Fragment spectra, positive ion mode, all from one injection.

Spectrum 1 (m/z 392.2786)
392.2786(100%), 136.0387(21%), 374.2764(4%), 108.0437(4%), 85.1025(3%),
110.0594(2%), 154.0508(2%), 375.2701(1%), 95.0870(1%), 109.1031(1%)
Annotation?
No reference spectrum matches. Ranked ion formulas (unconfirmed): C23H38NO4+ (score 0.33, explains 38%). Retention time: 6.5 min.

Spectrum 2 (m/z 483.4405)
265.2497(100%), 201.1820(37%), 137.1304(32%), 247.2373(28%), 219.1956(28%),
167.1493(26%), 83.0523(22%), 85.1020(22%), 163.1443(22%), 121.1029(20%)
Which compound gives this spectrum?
Tentative composition C30H59O4+. Some main peaks are unassigned, so the spectrum may be mixed. Retention time: 8.8 min.

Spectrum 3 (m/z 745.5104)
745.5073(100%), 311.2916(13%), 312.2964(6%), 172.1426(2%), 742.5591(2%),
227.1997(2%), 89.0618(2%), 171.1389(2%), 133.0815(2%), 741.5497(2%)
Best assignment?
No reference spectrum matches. Formula: undetermined. Retention time: 6.3 min.

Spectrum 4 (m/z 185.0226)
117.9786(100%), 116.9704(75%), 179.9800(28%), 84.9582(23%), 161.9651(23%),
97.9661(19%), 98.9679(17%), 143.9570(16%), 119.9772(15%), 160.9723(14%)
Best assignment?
Likely inorganic or metal-containing ion. Retention time: 10.3 min.

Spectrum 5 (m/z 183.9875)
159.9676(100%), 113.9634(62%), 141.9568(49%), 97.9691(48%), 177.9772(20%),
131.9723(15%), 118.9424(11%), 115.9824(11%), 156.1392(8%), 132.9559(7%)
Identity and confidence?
Likely inorganic or metal-containing ion. Retention time: 11.3 min.

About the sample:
Organism: Homo sapiens
Acquired on: maXis
Material: feces (swab extract)
Extract: 90% ethanol
Project: AMG 500 09202016
Accession: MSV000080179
